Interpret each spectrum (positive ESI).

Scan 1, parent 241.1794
181.0861 = 100; 85.0286 = 61 C4H5O2+; 95.0856 = 19 C7H11+; 223.1695 = 19 C14H23O2+ (loss of H2O); 99.0805 = 17 C6H11O+; 71.0859 = 17 C5H11+; 135.0806 = 14; 139.1119 = 14 C9H15O+; 205.1589 = 13 C14H21O+ (loss of 2 H2O); 121.0649 = 13 C8H9O+;
93.0700 = 11 C7H9+; 121.1013 = 11 C9H13+; 81.0701 = 11 C6H9+; 113.0962 = 10 C7H13O+; 69.0703 = 10 C5H9+; 107.0856 = 9 C8H11+; 205.1228 = 9; 135.1169 = 8 C10H15+; 85.1014 = 8 C6H13+; 187.1120 = 7;
159.1169 = 7 C12H15+ (loss of C2H10O3); 223.0973 = 7; 67.0547 = 7 C5H7+; 79.0545 = 7 C6H7+; 182.0894 = 6; 187.1483 = 6 C14H19+ (loss of 3 H2O); 145.1013 = 6 C11H13+ (loss of C3H12O3); 109.1013 = 6 C8H13+; 149.0963 = 5; 223.1340 = 5;
177.1277 = 5 C12H17O+ (loss of C2H8O2); 131.0856 = 5 C10H11+; 83.0858 = 4 C6H11+; 163.0756 = 4; 163.1484 = 4 C12H19+ (loss of C2H6O3); 97.0649 = 4 C6H9O+
Call: Composition C14H25O3+; not identified further. Observed at 3.2 min.

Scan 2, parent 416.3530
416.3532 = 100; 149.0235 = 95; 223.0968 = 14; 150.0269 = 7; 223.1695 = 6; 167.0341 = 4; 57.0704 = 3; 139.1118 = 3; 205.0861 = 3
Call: Ion formula probably C27H46NO2+. A better scan would help confirm this. Some main peaks are unassigned, so the spectrum may be mixed. Observed at 3.2 min.

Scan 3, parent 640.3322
464.3010 = 100 C26H42NO6+; 325.2526 = 71 C23H33O+; 353.2482 = 36 C24H33O2+; 371.2585 = 32 C24H35O3+; 335.2372 = 25 C24H31O+; 307.2416 = 24 C23H31+; 141.0184 = 23 C6H5O4+; 389.2692 = 22 C24H37O4+; 446.2909 = 15 C26H40NO5+; 145.1014 = 14 C11H13+;
147.1170 = 14 C11H15+; 213.1640 = 10 C16H21+; 412.2856 = 10 C26H38NO3+; 161.1325 = 9 C12H17+; 465.3041 = 9; 199.1483 = 8 C15H19+; 76.0397 = 8 C2H6NO2+; 317.2261 = 8 C24H29+; 165.1277 = 8 C11H17O+; 159.1172 = 7 C12H15+;
197.1331 = 6 C15H17+; 243.1386 = 6 C16H19O2+; 343.2637 = 6 C23H35O2+; 211.1486 = 6 C16H19+; 107.0856 = 6 C8H11+; 326.2566 = 5; 428.2795 = 5 C26H38NO4+; 121.1013 = 5 C9H13+; 95.0857 = 5 C7H11+; 81.0702 = 5 C6H9+;
410.2697 = 5 C26H36NO3+; 225.1639 = 5 C17H21+; 133.1011 = 4 C10H13+; 337.2523 = 4 C24H33O+; 229.1588 = 4 C16H21O+; 131.0858 = 4
Call: C32H50NO12+; most likely C32H49NO12 as [M+H]+. No structure assigned. Class: Steroids and steroid derivatives. Observed at 3.2 min.

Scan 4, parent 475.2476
85.0286 = 100 C4H5O2+; 475.2477 = 64 C22H39N2O7S+ precursor; 253.1435 = 37 C14H21O4+; 122.0271 = 22 C3H8NO2S+; 130.0864 = 17 C6H12NO2+; 60.0813 = 17 C3H10N+; 151.1120 = 15 C10H15O+; 164.0378 = 15 C5H10NO3S+; 169.1225 = 14 C10H17O2+; 123.1169 = 11 C9H15+;
144.1020 = 11 C7H14NO2+; 81.0701 = 9 C6H9+; 180.1021 = 8 C10H14NO2+; 298.2007 = 5 C16H28NO4+; 109.1013 = 5 C8H13+; 67.0546 = 4 C5H7+; 95.0492 = 4 C6H7O+; 133.1014 = 4; 148.0969 = 3; 84.0810 = 3
Call: C22H39N2O7S+; most likely C22H38N2O7S as [M+H]+. No structure assigned. Observed at 3.2 min.
Candidates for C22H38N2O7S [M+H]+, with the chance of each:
CCCCCC=CC(CC(=O)OC(CC(=O)[O-])C[N+](C)(C)C)SCC(NC(C)=O)C(=O)O (in silico), p=15%
something else, p=85%

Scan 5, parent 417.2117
223.1697 = 100 C14H23O2+; 113.0962 = 51 C7H13O+; 99.0806 = 48 C6H11O+; 205.1590 = 47 C14H21O+; 139.1119 = 42 C9H15O+; 85.1014 = 33 C6H13+; 71.0859 = 31 C5H11+; 95.0856 = 29 C7H11+; 121.1013 = 27 C9H13+; 187.1485 = 23 C14H19+;
93.0700 = 22 C7H9+; 81.0702 = 21 C6H9+; 107.0856 = 21 C8H11+; 163.1484 = 20 C12H19+; 109.1013 = 17 C8H13+; 149.0963 = 15 C10H13O+; 135.0806 = 14 C9H11O+; 67.0547 = 13 C5H7+; 131.0857 = 12 C10H11+; 85.0286 = 12 C4H5O2+;
241.1802 = 12 C14H25O3+; 177.1639 = 11 C13H21+; 79.0546 = 11 C6H7+; 145.1013 = 10 C11H13+; 135.1170 = 10 C10H15+; 275.1391 = 10; 141.0182 = 10 C6H5O4+; 57.0705 = 9 C4H9+; 123.0804 = 9 C8H11O+; 224.1736 = 9;
133.1013 = 7 C10H13+; 161.1328 = 7 C12H17+; 119.0859 = 7 C9H11+; 139.0756 = 7 C8H11O2+; 153.0913 = 7 C9H13O2+; 121.0648 = 7 C8H9O+
Call: C20H33O9+; most likely C20H32O9 as [M+H]+. No structure assigned. Observed at 3.2 min.

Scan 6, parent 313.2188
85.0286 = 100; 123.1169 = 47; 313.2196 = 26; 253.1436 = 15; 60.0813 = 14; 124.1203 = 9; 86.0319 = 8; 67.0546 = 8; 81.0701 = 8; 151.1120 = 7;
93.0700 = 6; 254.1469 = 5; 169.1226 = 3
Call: By mass alone: 123.1169 C9H15+, 93.0700 C7H9+, 85.0286 C4H5O2+, 81.0701 C6H9+, 67.0546 C5H7+, 60.0813 C3H10N+. Commonly read as 85.0286 (the acylcarnitine marker), though other structures fit. Observed at 3.1 min.

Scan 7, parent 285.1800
144.0657 = 100 C6H10NO3+; 143.0817 = 32 C6H11N2O2+; 84.0446 = 31 C4H6NO+; 125.0963 = 20 C8H13O+; 130.0500 = 17 C5H8NO3+; 193.0861 = 15 C11H13O3+ (loss of C3H12N2O); 97.1013 = 13 C7H13+; 83.0606 = 12 C4H7N2+; 142.1229 = 10 C8H16NO+; 85.0286 = 10 C4H5O2+;
161.0923 = 10 C6H13N2O3+; 285.1823 = 9 C14H25N2O4+ precursor; 55.0548 = 9 C4H7+; 147.0766 = 8 C5H11N2O3+; 251.1279 = 6; 129.0658 = 5 C5H9N2O2+; 268.1547 = 5 C14H22NO4+ (loss of NH3); 69.0703 = 5 C5H9+; 142.0501 = 4 C6H8NO3+; 116.0708 = 4 C5H10NO2+;
139.1119 = 4; 83.0858 = 4; 101.0711 = 3; 93.0700 = 3
Call: C14H25N2O4+; most likely C14H24N2O4 as [M+H]+. No structure assigned. Observed at 3.1 min.
Candidates, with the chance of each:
CCCCCC=CC(=O)NC(CCC(N)=O)C(=O)OC as [M+H]+ (in silico), p=15%
CCCCCC(O)CC(=O)NC(CCC(N)=O)C(=O)OC as [M+H-H2O]+ (in silico), p=5%
something else, p=80%

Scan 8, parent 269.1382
129.0547 = 100 C6H9O3+; 91.0543 = 54 C7H7+; 191.1068 = 54 C12H15O2+ (loss of C2H6O3); 111.0442 = 52 C6H7O2+; 104.0529 = 45; 145.1013 = 45 C11H13+; 233.1175 = 40 C14H17O3+ (loss of 2 H2O); 107.0492 = 36 C7H7O+; 150.0585 = 36; 173.0963 = 35 C12H13O+ (loss of C2H8O4);
133.0649 = 34 C9H9O+; 131.0856 = 31 C10H11+; 187.1119 = 30 C13H15O+ (loss of CH6O4); 215.1071 = 30 C14H15O2+ (loss of 3 H2O); 251.1278 = 27 C14H19O4+ (loss of H2O); 169.1013 = 22 C13H13+; 105.0700 = 21 C8H9+; 121.0649 = 20 C8H9O+; 220.0971 = 18; 123.0806 = 18 C8H11O+;
79.0545 = 17 C6H7+; 56.0500 = 16; 93.0700 = 15 C7H9+; 133.0319 = 15; 81.0701 = 14 C6H9+; 147.0805 = 13 C10H11O+; 69.0339 = 12 C4H5O+; 159.1171 = 12 C12H15+; 83.0494 = 12 C5H7O+; 155.0857 = 12 C12H11+;
119.0857 = 11 C9H11+; 205.1226 = 11 C13H17O2+ (loss of CH2O2 + H2O); 117.0700 = 11 C9H9+; 163.1119 = 11 C11H15O+; 95.0856 = 11 C7H11+; 119.0493 = 11 C8H7O+
Call: C14H21O5+; most likely C14H20O5 as [M+H]+. No structure assigned. Observed at 3.2 min.

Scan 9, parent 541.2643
347.2221 = 100 C21H31O4+; 329.2111 = 83 C21H29O3+; 311.2000 = 28 C21H27O2+; 149.1326 = 16 C11H17+; 299.2002 = 14 C20H27O2+; 365.2324 = 13 C21H33O5+; 269.1899 = 13 C19H25O+; 271.2055 = 10 C19H27O+; 243.1743 = 10 C17H23O+; 293.1898 = 8 C21H25O+;
317.2112 = 8 C20H29O3+; 141.0183 = 8 C6H5O4+; 225.1639 = 7 C17H21+; 348.2252 = 7; 253.1949 = 7 C19H25+; 330.2145 = 6; 283.2053 = 6 C20H27O+; 85.0286 = 5 C4H5O2+; 281.1898 = 5 C20H25O+; 147.1168 = 5 C11H15+;
287.2000 = 5 C19H27O2+; 175.1119 = 5 C12H15O+; 251.1796 = 4 C19H23+; 227.1438 = 4 C16H19O+; 95.0856 = 4 C7H11+; 265.1948 = 4; 107.0856 = 4; 161.0961 = 4; 121.0648 = 4; 229.1227 = 3;
81.0701 = 3; 93.0700 = 3; 135.0804 = 3; 135.1167 = 3; 121.1012 = 3
Call: [M+H]+ of C27H40O11; a weak lead is CC12CCC(OC3OC(C(=O)O)C(O)C(O)C3O)CC1CCC1C2C(=O)CC2(C)C1CCC2(O)C(=O)CO or something close to it. Class: Steroids and steroid derivatives. Observed at 3.2 min.
Candidates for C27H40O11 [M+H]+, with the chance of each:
CC12CCC(OC3OC(C(=O)O)C(O)C(O)C3O)CC1CCC1C2C(=O)CC2(C)C1CCC2(O)C(=O)CO, p=33%
CC12CCC(O)CC1CCC1C2C(=O)CC2(C)C1CCC2(O)C(=O)COC1OC(C(=O)O)C(O)C(O)C1O, p=23%
something else, p=44%

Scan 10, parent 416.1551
149.0235 = 100 C8H5O3+; 223.0968 = 14 C12H15O4+; 205.0862 = 4; 150.0269 = 3
Call: [M+NH4]+ of C18H22O10; a weak lead is CCCCOC(=O)c1ccccc1C(=O)OC1OC(C(=O)O)C(O)C(O)C1O or something close to it. Class: Organooxygen compounds. Observed at 3.2 min.
Candidates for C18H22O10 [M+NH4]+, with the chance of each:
CCCCOC(=O)c1ccccc1C(=O)OC1OC(C(=O)O)C(O)C(O)C1O, p=67%
something else, p=33%

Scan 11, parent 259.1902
181.1225 = 100 C11H17O2+ (loss of C3H10O2); 135.1169 = 85 C10H15+; 139.1118 = 48 C9H15O+; 121.1013 = 43 C9H13+; 95.0856 = 40 C7H11+; 163.1119 = 39 C11H15O+ (loss of C3H12O3); 199.1329 = 37 C11H19O3+ (loss of C3H8O); 81.0701 = 36 C6H9+; 223.1693 = 34 C14H23O2+ (loss of 2 H2O); 67.0546 = 32 C5H7+;
93.0700 = 30 C7H9+; 113.0962 = 30 C7H13O+; 205.1226 = 30; 241.1434 = 28; 205.1588 = 27 C14H21O+ (loss of 3 H2O); 223.1337 = 26; 85.1014 = 25 C6H13+; 99.0805 = 25 C6H11O+; 107.0856 = 23 C8H11+; 71.0859 = 22 C5H11+;
145.1013 = 21 C11H13+; 163.1483 = 18 C12H19+ (loss of C2H8O4); 187.1120 = 18; 136.1121 = 17; 79.0545 = 17 C6H7+; 109.1013 = 17 C8H13+; 187.1482 = 15 C14H19+ (loss of H8O4); 159.1169 = 15 C12H15+; 121.0649 = 13 C8H9O+; 123.0805 = 12 C8H11O+;
135.0806 = 12 C9H11O+; 149.0963 = 11; 131.0856 = 11 C10H11+; 83.0858 = 11 C6H11+; 177.1639 = 10 C13H21+ (loss of CH6O4); 85.0650 = 10 C5H9O+
Call: Ion formula probably C14H27O4+. Observed at 3.2 min.

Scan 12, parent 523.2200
311.1641 = 100 C20H23O3+; 151.0756 = 89 C9H11O2+; 329.1749 = 41 C20H25O4+; 177.0912 = 37 C11H13O2+; 107.0493 = 33 C7H7O+; 203.1069 = 31 C13H15O2+; 347.2221 = 31 C21H31O4+; 191.1068 = 24 C12H15O2+; 159.0807 = 22 C11H11O+; 275.2007 = 22 C18H27O2+;
329.2119 = 16 C21H29O3+; 293.2126 = 13 C18H29O3+; 153.0912 = 13 C9H13O2+; 141.0183 = 13 C6H5O4+; 147.0807 = 13 C10H11O+; 165.0912 = 11 C10H13O2+; 121.0650 = 11 C8H9O+; 109.1014 = 10 C8H13+; 85.0286 = 9 C4H5O2+; 173.0963 = 9 C12H13O+;
133.0650 = 9 C9H9O+; 312.1671 = 8; 276.2035 = 8; 135.0805 = 8 C9H11O+; 221.1175 = 8 C13H17O3+; 311.1982 = 7; 121.1014 = 6 C9H13+; 204.1142 = 6; 299.1999 = 6 C20H27O2+; 189.0914 = 6 C12H13O2+;
205.1226 = 6 C13H17O2+; 317.2104 = 5 C20H29O3+; 145.1013 = 5 C11H13+; 93.0700 = 5 C7H9+; 133.1013 = 5 C10H13+; 107.0857 = 5 C8H11+
Call: Ion formula probably C26H35O11+. The call may need more than this one scan. Observed at 3.2 min.

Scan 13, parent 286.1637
129.0549 = 100 C6H9O3+; 251.1278 = 73 C14H19O4+ (loss of H2O + NH3); 130.0500 = 72; 191.1068 = 50 C12H15O2+ (loss of C2H9NO3); 233.1174 = 46 C14H17O3+ (loss of 2 H2O + NH3); 111.0442 = 40 C6H7O2+; 215.1070 = 28 C14H15O2+ (loss of H9NO3); 147.0765 = 27; 145.1013 = 24 C11H13+; 107.0492 = 22 C7H7O+;
173.0963 = 22 C12H13O+; 187.1119 = 20 C13H15O+ (loss of CH9NO4); 133.0649 = 20 C9H9O+; 129.0659 = 17; 84.0446 = 16; 139.1119 = 16 C9H15O+; 131.0856 = 16 C10H11+; 69.0703 = 15 C5H9+; 123.0805 = 13 C8H11O+; 121.0649 = 13 C8H9O+;
85.0286 = 12 C4H5O2+; 91.0543 = 12 C7H7+; 169.1014 = 12 C13H13+; 105.0700 = 11 C8H9+; 155.0705 = 11 C8H11O3+; 197.0962 = 8 C14H13O+ (loss of H11NO4); 93.0700 = 8 C7H9+; 79.0545 = 8 C6H7+; 83.0494 = 8 C5H7O+; 163.1120 = 8 C11H15O+;
81.0701 = 8 C6H9+; 119.0492 = 8 C8H7O+; 97.0649 = 8 C6H9O+; 69.0339 = 8 C4H5O+; 156.1385 = 7 C9H18NO+; 83.0605 = 7
Call: Ion formula probably C14H24NO5+. A better scan would help confirm this. Observed at 3.2 min.

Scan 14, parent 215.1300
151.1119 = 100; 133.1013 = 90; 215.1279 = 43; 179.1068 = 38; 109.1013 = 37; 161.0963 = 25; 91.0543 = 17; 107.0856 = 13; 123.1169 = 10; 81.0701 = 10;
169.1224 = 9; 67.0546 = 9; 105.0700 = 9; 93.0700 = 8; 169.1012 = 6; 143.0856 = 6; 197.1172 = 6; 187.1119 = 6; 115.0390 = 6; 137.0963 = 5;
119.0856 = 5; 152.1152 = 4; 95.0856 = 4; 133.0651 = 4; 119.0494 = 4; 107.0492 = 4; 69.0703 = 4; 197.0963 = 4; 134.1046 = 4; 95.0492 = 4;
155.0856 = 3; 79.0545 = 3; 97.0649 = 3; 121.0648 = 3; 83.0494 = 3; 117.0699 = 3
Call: By mass alone: 169.1012 C13H13+, 143.0856 C11H11+, 123.1169 C9H15+, 109.1013 C8H13+, 107.0856 C8H11+, 93.0700 C7H9+, 81.0701 C6H9+, 67.0546 C5H7+. Observed at 3.2 min.

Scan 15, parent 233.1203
109.1014 = 100 C8H13+; 133.1013 = 53 C10H13+; 107.0857 = 28 C8H11+; 151.1120 = 22 C10H15O+ (loss of CH6O2S); 81.0702 = 19 C6H9+; 67.0547 = 17 C5H7+; 105.0701 = 15 C8H9+; 93.0701 = 13 C7H9+; 95.0857 = 12 C7H11+; 91.0544 = 11 C7H7+;
161.1328 = 10; 123.1170 = 8 C9H15+; 69.0703 = 7 C5H9+; 179.1433 = 7; 187.1484 = 6; 119.0857 = 6 C9H11+; 83.0494 = 5 C5H7O+; 233.1175 = 5; 86.0966 = 5; 79.0545 = 5 C6H7+;
145.1013 = 5 C11H13+ (loss of H8O3S); 71.0496 = 4 C4H7O+; 159.1173 = 4; 173.1325 = 4; 55.0548 = 4; 131.0857 = 4; 215.1073 = 4; 109.0651 = 4; 135.1171 = 3; 85.0286 = 3;
186.0916 = 3; 121.1013 = 3; 113.0599 = 3; 187.1114 = 3
Call: Ion formula probably C11H21O3S+. The call may need more than this one scan. Observed at 3.1 min.

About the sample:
Organism: Homo sapiens
Instrument: Q Exactive
Material: urine
Clinical group: healthy
Extract: methanol
Method: C18 positive ESI, Q Exactive
Study: Amerindians UrbanizationGradient
Keywords: feces, urine, skin, urban
Accession: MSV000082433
